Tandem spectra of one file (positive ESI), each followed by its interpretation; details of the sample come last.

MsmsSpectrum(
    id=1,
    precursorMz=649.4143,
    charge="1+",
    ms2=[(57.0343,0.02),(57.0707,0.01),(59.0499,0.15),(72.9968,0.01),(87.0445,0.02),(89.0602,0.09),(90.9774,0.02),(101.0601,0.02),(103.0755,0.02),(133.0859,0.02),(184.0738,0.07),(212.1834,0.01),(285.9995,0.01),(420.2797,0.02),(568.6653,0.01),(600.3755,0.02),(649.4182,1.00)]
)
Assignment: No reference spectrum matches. Formula: undetermined. Low-mass fragments fit 133.0859 C6H13O3+, 103.0755 C5H11O2+, 101.0601 C5H9O2+, 89.0602 C4H9O2+, 87.0445 C4H7O2+. Often a marker: 133.0859 (polyethylene glycol unit), 89.0602 (polyethylene glycol unit); isomers are possible. Eluted at 2477 s.

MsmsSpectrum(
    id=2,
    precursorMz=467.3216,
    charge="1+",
    ms2=[(57.0706,0.04,"C4H9+"),(59.0500,0.18,"C3H7O+"),(87.0446,0.04),(89.0603,0.09,"C4H9O2+"),(90.9772,0.05),(101.0601,1.00,"C5H9O2+"),(117.0912,0.03),(129.0523,0.03),(254.2480,0.16),(285.2897,0.08),(294.3155,0.20),(295.3182,0.07),(312.3258,0.06),(341.2366,0.05),(359.2466,0.04)]
)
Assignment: Ion C23H47O9+, likely [M+H]+ of C23H46O9; structure open. Eluted at 2435 s.
Ranked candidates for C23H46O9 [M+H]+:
- CC(=O)OC(C)COC(C)COC(C)COC(C)COC(C)COC(C)COC(C)CO (in silico) (0.07)
- CC(=O)OCC(C)OCC(C)OCC(C)OCC(C)OCC(C)OCC(C)OCC(C)O (in silico) (0.03)
- none of these (0.90)

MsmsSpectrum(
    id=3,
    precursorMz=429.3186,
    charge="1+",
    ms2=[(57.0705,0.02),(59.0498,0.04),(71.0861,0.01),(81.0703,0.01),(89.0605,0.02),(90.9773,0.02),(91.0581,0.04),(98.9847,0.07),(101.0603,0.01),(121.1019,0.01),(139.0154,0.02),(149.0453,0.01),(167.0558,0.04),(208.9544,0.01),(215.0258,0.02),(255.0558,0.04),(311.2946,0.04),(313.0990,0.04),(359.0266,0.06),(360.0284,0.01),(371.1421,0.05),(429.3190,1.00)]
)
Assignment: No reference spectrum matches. Formula: undetermined. Low-mass fragments fit 149.0453 C5H9O5+, 121.1019 C9H13+, 101.0603 C5H9O2+, 81.0703 C6H9+, 71.0861 C5H11+, 57.0705 C4H9+. Eluted at 2225 s.

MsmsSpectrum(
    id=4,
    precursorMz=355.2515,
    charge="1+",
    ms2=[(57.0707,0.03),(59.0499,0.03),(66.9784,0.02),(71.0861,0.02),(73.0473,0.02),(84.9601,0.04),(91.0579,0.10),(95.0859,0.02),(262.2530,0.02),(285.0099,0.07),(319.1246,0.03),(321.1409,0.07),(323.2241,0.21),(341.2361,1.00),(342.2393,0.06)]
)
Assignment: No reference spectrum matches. Tentative formulas, best first: C19H36N2O2P+, score 0.09. Eluted at 2390 s.

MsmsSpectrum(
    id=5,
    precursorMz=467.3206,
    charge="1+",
    ms2=[(57.0707,0.04,"C4H9+"),(59.0500,0.19,"C3H7O+"),(71.0862,0.03),(81.0704,0.03),(85.1017,0.04),(89.0601,0.10,"C4H9O2+"),(90.9771,0.04),(101.0601,1.00,"C5H9O2+"),(117.0910,0.03),(133.0860,0.04,"C6H13O3+"),(254.2481,0.03),(264.9947,0.03),(294.3154,0.27),(295.3188,0.12),(312.3256,0.08),(313.3291,0.04),(323.2253,0.04),(341.2360,0.14),(345.1758,0.04),(347.1745,0.05),(359.2455,0.07)]
)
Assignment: Ion C23H47O9+, likely [M+H]+ of C23H46O9; structure open. Eluted at 2353 s.
Ranked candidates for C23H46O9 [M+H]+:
- CC(=O)OC(C)COC(C)COC(C)COC(C)COC(C)COC(C)COC(C)CO (in silico) (0.07)
- CC(=O)OCC(C)OCC(C)OCC(C)OCC(C)OCC(C)OCC(C)OCC(C)O (in silico) (0.03)
- none of these (0.90)

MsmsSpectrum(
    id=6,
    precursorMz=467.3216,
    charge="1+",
    ms2=[(57.0706,0.03),(59.0499,0.15,"C3H7O+"),(71.0861,0.04),(89.0604,0.09,"C4H9O2+"),(90.9771,0.05),(101.0602,1.00,"C5H9O2+"),(117.0914,0.03),(133.0859,0.02),(254.2481,0.10),(285.2905,0.04),(294.3156,0.22),(295.3196,0.09),(312.3268,0.07),(341.2357,0.09),(359.2476,0.06)]
)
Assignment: Ion C23H47O9+, likely [M+H]+ of C23H46O9; structure open. Eluted at 2412 s.
Ranked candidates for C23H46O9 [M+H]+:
- CC(=O)OC(C)COC(C)COC(C)COC(C)COC(C)COC(C)COC(C)CO (in silico) (0.07)
- CC(=O)OCC(C)OCC(C)OCC(C)OCC(C)OCC(C)OCC(C)OCC(C)O (in silico) (0.03)
- none of these (0.90)

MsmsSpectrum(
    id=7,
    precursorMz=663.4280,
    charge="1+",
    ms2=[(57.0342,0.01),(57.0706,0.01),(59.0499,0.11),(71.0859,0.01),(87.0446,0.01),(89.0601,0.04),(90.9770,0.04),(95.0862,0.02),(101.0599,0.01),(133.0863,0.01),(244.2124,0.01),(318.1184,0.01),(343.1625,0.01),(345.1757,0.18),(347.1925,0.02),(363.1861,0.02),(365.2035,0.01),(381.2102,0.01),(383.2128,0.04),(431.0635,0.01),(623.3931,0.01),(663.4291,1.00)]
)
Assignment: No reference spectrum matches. Formula: undetermined. Low-mass fragments fit 133.0863 C6H13O3+, 101.0599 C5H9O2+, 95.0862 C7H11+, 89.0601 C4H9O2+, 87.0446 C4H7O2+, 71.0859 C5H11+. Often a marker: 89.0601 (polyethylene glycol unit); isomers are possible. Eluted at 2420 s.

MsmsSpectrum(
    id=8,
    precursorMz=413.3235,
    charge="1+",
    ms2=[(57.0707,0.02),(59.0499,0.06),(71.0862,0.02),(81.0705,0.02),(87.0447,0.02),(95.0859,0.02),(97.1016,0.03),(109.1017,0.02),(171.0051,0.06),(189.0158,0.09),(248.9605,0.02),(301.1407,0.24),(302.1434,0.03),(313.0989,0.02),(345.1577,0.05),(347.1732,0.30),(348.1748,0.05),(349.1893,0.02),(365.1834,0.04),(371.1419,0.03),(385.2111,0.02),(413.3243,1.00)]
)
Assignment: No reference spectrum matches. Formula: undetermined. Low-mass fragments fit 109.1017 C8H13+, 97.1016 C7H13+, 95.0859 C7H11+, 87.0447 C4H7O2+, 81.0705 C6H9+, 71.0862 C5H11+. Eluted at 2461 s.

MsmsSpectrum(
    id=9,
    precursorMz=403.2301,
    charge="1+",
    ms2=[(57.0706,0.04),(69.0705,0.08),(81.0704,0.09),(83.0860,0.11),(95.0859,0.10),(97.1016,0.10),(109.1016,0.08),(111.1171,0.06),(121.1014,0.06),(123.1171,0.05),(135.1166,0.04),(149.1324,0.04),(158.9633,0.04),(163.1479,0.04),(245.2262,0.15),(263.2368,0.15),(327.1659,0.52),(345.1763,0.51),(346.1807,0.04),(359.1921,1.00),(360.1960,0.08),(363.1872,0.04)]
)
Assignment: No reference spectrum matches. Formula: undetermined. Low-mass fragments fit 121.1014 C9H13+, 111.1171 C8H15+, 109.1016 C8H13+, 97.1016 C7H13+, 95.0859 C7H11+, 83.0860 C6H11+, 81.0704 C6H9+, 69.0705 C5H9+. Eluted at 2430 s.

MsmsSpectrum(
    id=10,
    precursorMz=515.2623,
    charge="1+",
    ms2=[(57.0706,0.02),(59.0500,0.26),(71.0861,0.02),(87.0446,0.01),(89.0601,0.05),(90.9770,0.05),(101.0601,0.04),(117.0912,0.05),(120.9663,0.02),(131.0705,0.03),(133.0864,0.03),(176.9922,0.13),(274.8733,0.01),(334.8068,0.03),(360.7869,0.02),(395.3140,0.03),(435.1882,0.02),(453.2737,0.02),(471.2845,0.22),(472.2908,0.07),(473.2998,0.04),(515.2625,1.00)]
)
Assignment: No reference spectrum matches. Formula: undetermined. Low-mass fragments fit 133.0864 C6H13O3+, 131.0705 C6H11O3+, 117.0912 C6H13O2+, 101.0601 C5H9O2+, 89.0601 C4H9O2+, 87.0446 C4H7O2+, 71.0861 C5H11+. Often a marker: 89.0601 (polyethylene glycol unit); isomers are possible. Eluted at 2476 s.

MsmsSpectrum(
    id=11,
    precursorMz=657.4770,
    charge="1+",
    ms2=[(57.0342,0.09,"C3H5O+"),(57.0707,0.03),(59.0499,1.00,"C3H7O+"),(87.0443,0.04),(89.0602,0.09,"C4H9O2+"),(101.0603,0.17,"C5H9O2+"),(115.0754,0.03),(117.0912,0.21,"C6H13O2+"),(133.0866,0.02),(262.2530,0.03),(268.2632,0.26),(329.3164,0.08),(361.2791,0.03),(362.2813,0.07),(363.2791,0.03),(620.9005,0.02),(625.3596,0.02)]
)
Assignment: [M+H]+ of C33H68O12, probably PPG (11), CC(O)COC(C)COC(C)COC(C)COC(C)COC(C)COC(C)COC(C)COC(C)COC(C)COC(C)CO. Likely class: Organooxygen compounds. Eluted at 2343 s.
Ranked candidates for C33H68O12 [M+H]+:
- PPG (11), CC(O)COC(C)COC(C)COC(C)COC(C)COC(C)COC(C)COC(C)COC(C)COC(C)COC(C)CO (0.90)
- none of these (0.10)

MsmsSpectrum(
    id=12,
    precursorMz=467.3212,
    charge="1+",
    ms2=[(57.0706,0.03),(59.0500,0.18,"C3H7O+"),(71.0862,0.03),(85.1016,0.03),(87.0445,0.03),(89.0602,0.07,"C4H9O2+"),(90.9769,0.06),(101.0601,1.00,"C5H9O2+"),(117.0914,0.03),(133.0862,0.04),(200.9740,0.03),(294.3156,0.15),(295.3189,0.06),(312.3267,0.04)]
)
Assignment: Ion C23H47O9+, likely [M+H]+ of C23H46O9; structure open. Eluted at 2253 s.
Ranked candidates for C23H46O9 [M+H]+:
- CC(=O)OC(C)COC(C)COC(C)COC(C)COC(C)COC(C)COC(C)CO (in silico) (0.07)
- CC(=O)OCC(C)OCC(C)OCC(C)OCC(C)OCC(C)OCC(C)OCC(C)O (in silico) (0.03)
- none of these (0.90)

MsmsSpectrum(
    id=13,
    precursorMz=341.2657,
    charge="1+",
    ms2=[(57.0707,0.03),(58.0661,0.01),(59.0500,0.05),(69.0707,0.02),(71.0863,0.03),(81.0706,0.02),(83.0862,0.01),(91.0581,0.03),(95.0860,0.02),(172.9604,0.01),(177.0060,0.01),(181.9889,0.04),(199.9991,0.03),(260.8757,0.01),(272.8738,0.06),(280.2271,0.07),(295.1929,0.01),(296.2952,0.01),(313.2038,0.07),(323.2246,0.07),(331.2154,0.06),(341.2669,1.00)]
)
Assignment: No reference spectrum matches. Formula: undetermined. Low-mass fragments fit 95.0860 C7H11+, 83.0862 C6H11+, 81.0706 C6H9+. Eluted at 2440 s.

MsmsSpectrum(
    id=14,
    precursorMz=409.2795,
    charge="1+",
    ms2=[(57.0707,0.05,"C4H9+"),(59.0499,0.14,"C3H7O+"),(69.0703,0.05,"C5H9+"),(71.0861,0.04,"C5H11+"),(81.0191,0.03),(81.0704,0.03),(83.0861,0.05,"C6H11+"),(89.0602,0.05,"C4H9O2+"),(95.0858,0.05,"C7H11+"),(97.1016,0.05,"C7H13+"),(101.0601,1.00,"C5H9O2+"),(102.0632,0.03),(109.1014,0.03),(133.0855,0.03),(258.8773,0.03),(302.8668,0.03),(331.1606,0.06),(340.7980,0.05),(345.1754,0.03),(349.1714,0.05),(363.1889,0.10),(381.2098,0.04)]
)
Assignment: Ion C20H41O8+, likely [M+H]+ of C20H40O8; structure open. Eluted at 2441 s.

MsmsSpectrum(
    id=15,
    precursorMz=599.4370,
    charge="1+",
    ms2=[(57.0342,0.07,"C3H5O+"),(59.0500,1.00,"C3H7O+"),(81.0704,0.02),(87.0447,0.03),(89.0601,0.09,"C4H9O2+"),(90.9772,0.06),(99.0810,0.02),(101.0601,0.23,"C5H9O2+"),(115.0756,0.03),(117.0915,0.19,"C6H13O2+"),(133.0866,0.02),(327.0132,0.02),(365.0665,0.02),(377.1890,0.03),(497.1626,0.05),(515.1691,0.06),(543.1644,0.02),(553.2255,0.07),(555.2401,0.68),(556.2388,0.17)]
)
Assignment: Likely PPG (10), CC(O)COC(C)COC(C)COC(C)COC(C)COC(C)COC(C)COC(C)COC(C)COC(C)CO or a close isomer (C30H62O11, [M+H]+). Likely class: Organooxygen compounds. Eluted at 2304 s.
Ranked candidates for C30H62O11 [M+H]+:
- PPG (10), CC(O)COC(C)COC(C)COC(C)COC(C)COC(C)COC(C)COC(C)COC(C)COC(C)CO (0.44)
- CC(O)COC(C)COC(C)COC(C)COC(C)COCC(C)OCC(C)OCC(C)OCC(C)OCC(C)O (0.05)
- none of these (0.51)

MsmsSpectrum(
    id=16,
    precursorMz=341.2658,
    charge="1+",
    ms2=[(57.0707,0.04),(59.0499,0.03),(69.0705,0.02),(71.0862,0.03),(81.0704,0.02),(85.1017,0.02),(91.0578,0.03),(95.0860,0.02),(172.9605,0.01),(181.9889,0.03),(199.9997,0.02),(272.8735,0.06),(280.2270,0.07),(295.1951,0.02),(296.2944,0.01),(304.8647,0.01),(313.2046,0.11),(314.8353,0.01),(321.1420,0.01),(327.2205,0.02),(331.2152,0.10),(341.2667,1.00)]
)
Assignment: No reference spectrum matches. Formula: undetermined. Low-mass fragments fit 95.0860 C7H11+, 85.1017 C6H13+, 81.0704 C6H9+, 71.0862 C5H11+, 69.0705 C5H9+. Eluted at 2259 s.

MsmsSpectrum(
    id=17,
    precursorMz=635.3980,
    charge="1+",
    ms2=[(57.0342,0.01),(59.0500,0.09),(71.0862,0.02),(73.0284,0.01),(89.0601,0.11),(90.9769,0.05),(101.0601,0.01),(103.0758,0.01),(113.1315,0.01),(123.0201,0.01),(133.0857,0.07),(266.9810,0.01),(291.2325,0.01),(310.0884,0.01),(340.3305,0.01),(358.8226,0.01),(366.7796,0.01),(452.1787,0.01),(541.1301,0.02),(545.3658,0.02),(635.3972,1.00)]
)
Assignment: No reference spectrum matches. Formula: undetermined. Low-mass fragments fit 103.0758 C5H11O2+, 101.0601 C5H9O2+, 89.0601 C4H9O2+, 73.0284 C3H5O2+, 71.0862 C5H11+. Often a marker: 89.0601 (polyethylene glycol unit); isomers are possible. Eluted at 2281 s.

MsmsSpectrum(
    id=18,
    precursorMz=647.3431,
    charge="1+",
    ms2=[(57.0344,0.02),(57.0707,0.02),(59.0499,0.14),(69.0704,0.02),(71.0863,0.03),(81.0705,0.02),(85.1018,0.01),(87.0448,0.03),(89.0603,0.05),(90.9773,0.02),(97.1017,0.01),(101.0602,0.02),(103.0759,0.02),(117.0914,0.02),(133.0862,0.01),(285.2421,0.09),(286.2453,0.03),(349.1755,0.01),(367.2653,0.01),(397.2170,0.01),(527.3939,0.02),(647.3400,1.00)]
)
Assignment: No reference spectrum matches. Formula: undetermined. Low-mass fragments fit 133.0862 C6H13O3+, 117.0914 C6H13O2+, 103.0759 C5H11O2+, 101.0602 C5H9O2+, 97.1017 C7H13+, 89.0603 C4H9O2+, 87.0448 C4H7O2+, 85.1018 C6H13+, 81.0705 C6H9+, 69.0704 C5H9+. Often a marker: 89.0603 (polyethylene glycol unit); isomers are possible. Eluted at 2336 s.

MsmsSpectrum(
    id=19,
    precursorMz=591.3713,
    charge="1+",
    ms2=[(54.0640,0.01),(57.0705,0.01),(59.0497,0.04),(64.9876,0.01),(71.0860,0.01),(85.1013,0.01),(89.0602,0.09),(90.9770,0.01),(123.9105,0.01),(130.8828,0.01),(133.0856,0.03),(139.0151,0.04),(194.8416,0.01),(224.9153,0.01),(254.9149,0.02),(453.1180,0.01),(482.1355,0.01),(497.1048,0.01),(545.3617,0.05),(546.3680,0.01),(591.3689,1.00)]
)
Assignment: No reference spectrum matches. Formula: undetermined. Low-mass fragments fit 89.0602 C4H9O2+, 85.1013 C6H13+, 71.0860 C5H11+, 59.0497 C3H7O+, 57.0705 C4H9+. Often a marker: 89.0602 (polyethylene glycol unit); isomers are possible. Eluted at 2254 s.

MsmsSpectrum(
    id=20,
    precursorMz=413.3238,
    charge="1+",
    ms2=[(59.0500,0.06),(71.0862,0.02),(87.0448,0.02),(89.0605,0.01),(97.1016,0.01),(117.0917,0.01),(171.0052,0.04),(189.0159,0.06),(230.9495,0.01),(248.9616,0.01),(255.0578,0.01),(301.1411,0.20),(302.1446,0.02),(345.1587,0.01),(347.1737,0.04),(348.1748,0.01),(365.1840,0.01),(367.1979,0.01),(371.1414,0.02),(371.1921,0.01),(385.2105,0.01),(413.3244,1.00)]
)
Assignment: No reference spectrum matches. Formula: undetermined. Low-mass fragments fit 117.0917 C6H13O2+, 97.1016 C7H13+, 87.0448 C4H7O2+, 71.0862 C5H11+. Eluted at 2133 s.

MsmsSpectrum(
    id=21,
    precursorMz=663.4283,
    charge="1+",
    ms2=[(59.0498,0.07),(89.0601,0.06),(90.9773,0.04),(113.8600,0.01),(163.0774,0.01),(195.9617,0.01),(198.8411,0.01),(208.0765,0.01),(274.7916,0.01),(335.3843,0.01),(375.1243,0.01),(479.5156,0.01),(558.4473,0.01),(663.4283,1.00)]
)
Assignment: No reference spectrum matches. Formula: undetermined. Low-mass fragments fit 89.0601 C4H9O2+, 59.0498 C3H7O+. Often a marker: 89.0601 (polyethylene glycol unit); isomers are possible. Eluted at 2215 s.

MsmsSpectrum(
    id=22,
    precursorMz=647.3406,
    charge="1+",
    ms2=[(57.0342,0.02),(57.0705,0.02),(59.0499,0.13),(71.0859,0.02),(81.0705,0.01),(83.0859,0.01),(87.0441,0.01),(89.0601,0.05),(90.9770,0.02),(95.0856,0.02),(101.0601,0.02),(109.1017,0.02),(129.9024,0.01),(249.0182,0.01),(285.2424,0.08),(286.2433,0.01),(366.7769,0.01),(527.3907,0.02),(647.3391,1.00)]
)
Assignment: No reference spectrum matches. Formula: undetermined. Low-mass fragments fit 109.1017 C8H13+, 101.0601 C5H9O2+, 95.0856 C7H11+, 89.0601 C4H9O2+, 87.0441 C4H7O2+, 83.0859 C6H11+, 81.0705 C6H9+, 71.0859 C5H11+, 57.0705 C4H9+. Often a marker: 89.0601 (polyethylene glycol unit); isomers are possible. Eluted at 2252 s.

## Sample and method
Source: Bathymodiolus brooksi
Instrument: Q Exactive
Preparation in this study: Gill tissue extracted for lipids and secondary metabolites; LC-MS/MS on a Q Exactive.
Sample metadata: material: gill tissue
Title: Bathymodiolus comp
Tags: metabolomics
